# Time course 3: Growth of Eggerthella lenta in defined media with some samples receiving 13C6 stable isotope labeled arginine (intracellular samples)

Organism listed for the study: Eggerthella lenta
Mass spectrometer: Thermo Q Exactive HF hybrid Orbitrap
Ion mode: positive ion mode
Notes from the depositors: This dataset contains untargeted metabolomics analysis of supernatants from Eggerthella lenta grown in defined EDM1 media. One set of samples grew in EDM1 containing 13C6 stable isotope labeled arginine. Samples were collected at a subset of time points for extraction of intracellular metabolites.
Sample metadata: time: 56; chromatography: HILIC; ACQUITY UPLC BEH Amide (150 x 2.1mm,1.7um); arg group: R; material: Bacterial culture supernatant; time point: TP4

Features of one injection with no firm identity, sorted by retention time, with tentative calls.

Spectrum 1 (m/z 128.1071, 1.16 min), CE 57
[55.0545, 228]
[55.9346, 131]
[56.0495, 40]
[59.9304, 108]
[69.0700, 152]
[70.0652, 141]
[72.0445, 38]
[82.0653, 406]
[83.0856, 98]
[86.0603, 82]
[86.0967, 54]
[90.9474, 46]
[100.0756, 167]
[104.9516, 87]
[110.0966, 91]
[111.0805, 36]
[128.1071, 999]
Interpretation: C7H14NO+; most likely C7H13NO as [M+H]+. No structure assigned. Confidence 0.71. The spectrum may be mixed.
Peak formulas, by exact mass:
  55.0545: C4H7+ loss of C3H7NO
  56.0495: C3H6N+ loss of C4H8O
  69.0700: C5H9+ loss of C2H5NO
  70.0652: C4H8N+ loss of C3H6O
  72.0445: C3H6NO+ loss of C4H8
  82.0653: C5H8N+ loss of C2H6O
  83.0856: C6H11+ loss of CH3NO
  86.0603: C4H8NO+ loss of C3H6
  86.0967: C5H12N+ loss of C2H2O
  100.0756: C5H10NO+ loss of C2H4
  110.0966: C7H12N+ loss of H2O
  111.0805: C7H11O+ loss of NH3
  128.1071: C7H14NO+ (precursor)

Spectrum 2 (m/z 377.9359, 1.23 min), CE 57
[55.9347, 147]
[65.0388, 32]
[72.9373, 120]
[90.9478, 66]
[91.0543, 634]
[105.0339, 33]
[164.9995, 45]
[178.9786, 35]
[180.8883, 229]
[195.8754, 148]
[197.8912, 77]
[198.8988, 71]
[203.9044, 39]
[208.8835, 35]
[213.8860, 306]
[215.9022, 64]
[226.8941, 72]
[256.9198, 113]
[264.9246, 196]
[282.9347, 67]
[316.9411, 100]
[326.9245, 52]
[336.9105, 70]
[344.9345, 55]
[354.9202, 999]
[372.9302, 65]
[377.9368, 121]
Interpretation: Likely inorganic or metal-containing ion. Confidence 0.80.

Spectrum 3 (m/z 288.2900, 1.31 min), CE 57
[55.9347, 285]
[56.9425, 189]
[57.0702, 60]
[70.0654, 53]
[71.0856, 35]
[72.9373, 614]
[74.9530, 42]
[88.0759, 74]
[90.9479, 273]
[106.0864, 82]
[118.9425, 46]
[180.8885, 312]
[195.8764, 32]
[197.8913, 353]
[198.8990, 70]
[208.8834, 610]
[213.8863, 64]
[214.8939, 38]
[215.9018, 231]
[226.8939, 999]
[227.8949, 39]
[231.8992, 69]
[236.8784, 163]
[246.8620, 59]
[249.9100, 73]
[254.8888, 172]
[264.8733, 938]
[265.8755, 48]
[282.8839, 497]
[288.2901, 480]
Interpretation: Ion formula C17H38NO2+; adduct and structure open. Much of the strong signal is not assigned to this ion. The spectrum may be mixed.
